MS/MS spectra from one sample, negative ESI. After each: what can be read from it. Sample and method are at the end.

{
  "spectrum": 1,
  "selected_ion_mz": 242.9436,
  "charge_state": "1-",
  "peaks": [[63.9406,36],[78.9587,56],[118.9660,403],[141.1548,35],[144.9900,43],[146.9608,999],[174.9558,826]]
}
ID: Reads as inorganic or metal-containing ion. A better scan would help confirm this. (p = 0.78). Elutes at 3.9 min. Energy setting: 35.

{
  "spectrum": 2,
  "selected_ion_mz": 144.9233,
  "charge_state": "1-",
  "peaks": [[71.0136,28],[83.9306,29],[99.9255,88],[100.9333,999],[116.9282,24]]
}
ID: Reads as inorganic or metal-containing ion. (p = 0.80). Elutes at 4.0 min. Energy setting: 35.

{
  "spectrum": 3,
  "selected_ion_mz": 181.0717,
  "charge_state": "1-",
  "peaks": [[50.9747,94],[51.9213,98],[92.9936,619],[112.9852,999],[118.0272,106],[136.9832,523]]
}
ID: Best ion formula, uncertain: C6H13O6-. Some main peaks are unassigned, so the spectrum may be mixed. Elutes at 4.0 min. Energy setting: 35.

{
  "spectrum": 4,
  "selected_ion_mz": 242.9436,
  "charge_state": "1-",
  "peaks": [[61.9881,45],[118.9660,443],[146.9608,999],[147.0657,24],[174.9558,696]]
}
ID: Reads as inorganic or metal-containing ion. A better scan would help confirm this. (p = 0.78). Elutes at 4.1 min. Energy setting: 35.

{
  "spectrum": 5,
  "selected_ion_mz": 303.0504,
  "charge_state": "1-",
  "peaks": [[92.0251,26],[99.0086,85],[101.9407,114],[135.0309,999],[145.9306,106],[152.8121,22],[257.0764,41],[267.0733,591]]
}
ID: Likely Inosine, O=c1nc[nH]c2c1ncn2C1OC(CO)C(O)C1O (C10H12N4O5, [M+Cl]-). Class: Purine nucleosides. (p = 0.80). Elutes at 4.0 min. Energy setting: 35.
Structure candidates for C10H12N4O5 [M+Cl]-, most likely first: Inosine, O=c1nc[nH]c2c1ncn2C1OC(CO)C(O)C1O, p=0.80; O=c1[nH]cnc2ncn(C3OC(CO)C(O)C3O)c12, p=0.04; other, p=0.16
Assigned peaks: 99.0086 C4H3O3-; 135.0309 C5H3N4O- (piece *n1cnc2c(=O)nc[nH]c21); 267.0733 C10H11N4O5- (loss of HCl)

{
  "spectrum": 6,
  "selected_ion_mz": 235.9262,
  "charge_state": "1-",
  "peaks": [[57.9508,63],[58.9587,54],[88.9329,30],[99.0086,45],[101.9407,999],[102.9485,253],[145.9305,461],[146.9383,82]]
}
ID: Reads as inorganic or metal-containing ion. (p = 0.80). Elutes at 4.1 min. Energy setting: 35.

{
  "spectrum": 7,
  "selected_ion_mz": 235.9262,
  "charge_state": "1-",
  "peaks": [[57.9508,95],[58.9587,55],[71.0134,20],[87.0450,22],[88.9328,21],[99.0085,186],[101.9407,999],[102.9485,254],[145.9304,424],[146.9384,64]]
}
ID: Reads as inorganic or metal-containing ion. (p = 0.80). Elutes at 4.0 min. Energy setting: 35.

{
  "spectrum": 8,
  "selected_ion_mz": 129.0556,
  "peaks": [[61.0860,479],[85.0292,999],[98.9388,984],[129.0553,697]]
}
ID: Best ion formula, uncertain: C6H9O3-. Elutes at 3.9 min. Energy setting: 35.

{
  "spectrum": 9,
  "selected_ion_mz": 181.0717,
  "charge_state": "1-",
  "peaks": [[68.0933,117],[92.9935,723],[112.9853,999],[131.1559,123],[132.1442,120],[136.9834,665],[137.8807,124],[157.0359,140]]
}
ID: Best ion formula, uncertain: C6H13O6-. Some main peaks are unassigned, so the spectrum may be mixed. Elutes at 3.9 min. Energy setting: 35.

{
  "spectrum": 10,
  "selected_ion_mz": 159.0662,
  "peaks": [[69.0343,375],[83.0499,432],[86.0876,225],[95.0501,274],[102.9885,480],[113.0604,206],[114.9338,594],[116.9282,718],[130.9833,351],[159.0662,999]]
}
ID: Ion formula C7H11O4-; adduct and structure open. A better scan would help confirm this. Some main peaks are unassigned, so the spectrum may be mixed. Elutes at 4.0 min. Energy setting: 35.

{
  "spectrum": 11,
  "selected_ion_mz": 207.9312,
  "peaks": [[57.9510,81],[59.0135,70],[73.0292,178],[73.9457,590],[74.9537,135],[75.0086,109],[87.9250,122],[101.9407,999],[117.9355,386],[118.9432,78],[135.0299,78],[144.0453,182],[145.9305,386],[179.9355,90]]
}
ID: Reads as inorganic or metal-containing ion. (p = 0.80). Elutes at 4.0 min. Energy setting: 35.

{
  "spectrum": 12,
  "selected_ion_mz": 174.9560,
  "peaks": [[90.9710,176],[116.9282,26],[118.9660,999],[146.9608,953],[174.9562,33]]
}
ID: Probably not a sample metabolite as such: calcium adduct ion, CaC3H3O6-. (p = 0.89). Elutes at 4.1 min. Energy setting: 35.

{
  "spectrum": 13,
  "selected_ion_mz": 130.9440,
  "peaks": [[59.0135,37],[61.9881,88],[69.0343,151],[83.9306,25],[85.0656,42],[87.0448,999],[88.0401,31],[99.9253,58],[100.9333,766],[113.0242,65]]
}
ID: Reads as inorganic or metal-containing ion. A better scan would help confirm this. (p = 0.78) The spectrum may be mixed. Elutes at 4.1 min. Energy setting: 35.

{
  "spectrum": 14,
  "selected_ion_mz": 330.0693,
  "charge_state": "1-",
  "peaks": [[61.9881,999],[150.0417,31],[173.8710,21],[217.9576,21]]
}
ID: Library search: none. No formula scored well. Elutes at 4.0 min. Energy setting: 35.

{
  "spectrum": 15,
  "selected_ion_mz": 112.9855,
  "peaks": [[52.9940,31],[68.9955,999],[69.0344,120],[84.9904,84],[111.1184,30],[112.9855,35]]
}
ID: Likely Trifluoroacetic acid, O=C(O)C(F)(F)F (C2HF3O2, [M-H]-). (p = 0.81). Elutes at 4.0 min. Energy setting: 35.
Structure candidates for C2HF3O2 [M-H]-, most likely first: Trifluoroacetic acid, O=C(O)C(F)(F)F, p=0.81; other, p=0.19
Assigned peaks: 68.9955 CF3- (loss of CO2); 84.9904 CF3O- (loss of CO); 112.9855 C2F3O2- precursor

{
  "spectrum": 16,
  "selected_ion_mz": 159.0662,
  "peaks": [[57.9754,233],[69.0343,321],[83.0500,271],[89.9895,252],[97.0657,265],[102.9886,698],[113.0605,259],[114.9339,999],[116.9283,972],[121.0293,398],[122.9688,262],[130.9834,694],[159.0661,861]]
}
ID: Ion formula C7H11O4-; adduct and structure open. A better scan would help confirm this. Some main peaks are unassigned, so the spectrum may be mixed. Elutes at 4.1 min. Energy setting: 35.

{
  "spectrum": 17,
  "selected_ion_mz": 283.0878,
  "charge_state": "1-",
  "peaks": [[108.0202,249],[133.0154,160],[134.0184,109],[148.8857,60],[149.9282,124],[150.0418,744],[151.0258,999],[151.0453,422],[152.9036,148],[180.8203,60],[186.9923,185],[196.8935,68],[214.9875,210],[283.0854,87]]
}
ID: Tentatively Guanosine, Nc1nc2c(ncn2C2OC(CO)C(O)C2O)c(=O)[nH]1 (C10H13N5O5, [M-H]-). What was isolated is the M+1 isotope of that ion. (p = 0.61). Elutes at 4.0 min. Energy setting: 35.

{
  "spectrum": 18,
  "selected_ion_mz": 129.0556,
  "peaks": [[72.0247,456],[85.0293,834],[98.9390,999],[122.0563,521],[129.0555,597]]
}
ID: Best ion formula, uncertain: C6H9O3-. Some main peaks are unassigned, so the spectrum may be mixed. Elutes at 4.0 min. Energy setting: 35.

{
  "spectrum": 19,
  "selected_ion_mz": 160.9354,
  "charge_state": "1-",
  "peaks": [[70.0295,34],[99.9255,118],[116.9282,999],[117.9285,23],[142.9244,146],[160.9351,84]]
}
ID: Reads as inorganic or metal-containing ion. (p = 0.80). Elutes at 4.0 min. Energy setting: 35.

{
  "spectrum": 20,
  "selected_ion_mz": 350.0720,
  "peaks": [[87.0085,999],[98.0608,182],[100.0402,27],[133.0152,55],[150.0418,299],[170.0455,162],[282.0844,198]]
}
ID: Tentatively Guanosine, Nc1nc2c(ncn2C2OC(CO)C(O)C2O)c(=O)[nH]1 (C10H13N5O5, [M-H+HCOONa]-). Another ion of the same compound would help confirm this. (p = 0.61) The spectrum may be mixed. Elutes at 4.0 min. Energy setting: 35.
Assigned peaks: 87.0085 C3H3O3-; 98.0608 C5H8NO-; 150.0418 C5H4N5O-; 170.0455 C7H8NO4-; 282.0844 C10H12N5O5- (loss of CHNaO2)

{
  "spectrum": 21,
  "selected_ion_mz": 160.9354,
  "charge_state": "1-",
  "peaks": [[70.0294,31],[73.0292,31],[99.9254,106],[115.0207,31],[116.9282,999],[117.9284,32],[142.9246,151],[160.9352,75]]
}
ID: Reads as inorganic or metal-containing ion. (p = 0.80). Elutes at 4.0 min. Energy setting: 35.

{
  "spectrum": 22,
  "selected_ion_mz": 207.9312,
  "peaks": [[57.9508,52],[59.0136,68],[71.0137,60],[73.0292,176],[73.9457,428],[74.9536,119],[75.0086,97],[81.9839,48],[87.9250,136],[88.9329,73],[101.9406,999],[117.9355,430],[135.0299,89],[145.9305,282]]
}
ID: Reads as inorganic or metal-containing ion. (p = 0.80). Elutes at 4.0 min. Energy setting: 35.

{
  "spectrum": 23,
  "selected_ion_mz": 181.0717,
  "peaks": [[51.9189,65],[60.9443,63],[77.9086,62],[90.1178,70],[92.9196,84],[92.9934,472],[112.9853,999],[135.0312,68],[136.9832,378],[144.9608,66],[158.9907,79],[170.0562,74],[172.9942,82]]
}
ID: Best ion formula, uncertain: C6H13O6-. Some main peaks are unassigned, so the spectrum may be mixed. Elutes at 4.1 min. Energy setting: 35.

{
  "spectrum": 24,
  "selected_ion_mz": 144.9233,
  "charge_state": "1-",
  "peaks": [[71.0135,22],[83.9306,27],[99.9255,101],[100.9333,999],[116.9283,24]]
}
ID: Reads as inorganic or metal-containing ion. (p = 0.80). Elutes at 3.9 min. Energy setting: 35.

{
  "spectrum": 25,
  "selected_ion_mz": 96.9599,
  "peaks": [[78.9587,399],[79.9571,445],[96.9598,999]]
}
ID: Reads as inorganic or metal-containing ion. (p = 0.65). Elutes at 4.0 min. Energy setting: 35.

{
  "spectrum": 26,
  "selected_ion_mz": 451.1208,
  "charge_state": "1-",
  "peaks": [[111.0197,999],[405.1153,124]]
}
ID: Best ion formula, uncertain: C16H23N2O13-. (p = 0.55). Elutes at 4.0 min. Energy setting: 35.
Assigned peaks: 111.0197 C4H3N2O2-; 405.1153 C15H21N2O11- (loss of CH2O2)

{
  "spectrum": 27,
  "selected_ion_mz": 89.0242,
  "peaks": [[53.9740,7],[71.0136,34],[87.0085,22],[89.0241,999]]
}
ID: [M-H]- of C3H6O3; a weak lead is Lactic acid, CC(O)C(=O)O or something close to it. (p = 0.57). Elutes at 4.0 min. Energy setting: 35.
Structure candidates for C3H6O3 [M-H]-, most likely first: Lactic acid, CC(O)C(=O)O, p=0.39; Dihydroxyacetone, O=C(CO)CO, p=0.10; other, p=0.51
Assigned peaks: 71.0136 C3H3O2- (loss of H2O); 89.0241 C3H5O3- precursor

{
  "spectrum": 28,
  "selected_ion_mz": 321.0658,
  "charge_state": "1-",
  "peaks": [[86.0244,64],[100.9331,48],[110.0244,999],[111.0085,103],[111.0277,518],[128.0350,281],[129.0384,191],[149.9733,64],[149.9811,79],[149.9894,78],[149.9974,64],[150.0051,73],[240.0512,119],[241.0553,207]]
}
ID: C11H14NO10-; most likely C11H15NO10 as [M-H]-. No structure assigned. What was isolated is the M+1 isotope of that ion. (p = 0.93). Elutes at 3.9 min. Energy setting: 35.

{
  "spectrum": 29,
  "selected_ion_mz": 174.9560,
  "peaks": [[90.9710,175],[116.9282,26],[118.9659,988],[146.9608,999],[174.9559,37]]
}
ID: Probably not a sample metabolite as such: calcium adduct ion, CaC3H3O6-. (p = 0.89). Elutes at 4.0 min. Energy setting: 35.

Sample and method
Source: Homo sapiens
Acquired on: Thermo Fusion Tribrid Orbitrap
Material: colon biopsy
Treatment: before FMT-AID
Clinical group: ulcerative colitis
Sample: factor: Pre-FMT; sample source: Biopsy; chromatography: Reversed phase; ACQUITY UPLC CSH C18 (100 x 1 mm, 1.7 um)
Study: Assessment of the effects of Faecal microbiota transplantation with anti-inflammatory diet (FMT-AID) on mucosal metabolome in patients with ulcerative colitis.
